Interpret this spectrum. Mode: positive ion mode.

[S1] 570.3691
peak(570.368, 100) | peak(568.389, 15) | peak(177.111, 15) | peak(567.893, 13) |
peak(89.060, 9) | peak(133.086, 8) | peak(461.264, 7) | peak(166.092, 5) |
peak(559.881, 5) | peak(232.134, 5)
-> Low-mass fragments fit 133.086 C6H13O3+, 89.060 C4H9O2+. Possible markers: 133.086 (polyethylene glycol unit), 89.060 (polyethylene glycol unit). Observed at 7.0 min.

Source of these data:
Species: Homo sapiens
MS platform: maXis impact HD
Preparation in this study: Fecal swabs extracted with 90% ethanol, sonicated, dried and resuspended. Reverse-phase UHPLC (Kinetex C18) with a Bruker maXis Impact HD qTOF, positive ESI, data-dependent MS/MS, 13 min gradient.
Extract: 90% ethanol-water
Method: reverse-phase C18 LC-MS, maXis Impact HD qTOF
Material: stool (fecal swab)
Project: American Gut Phase 1 - Metabolomics
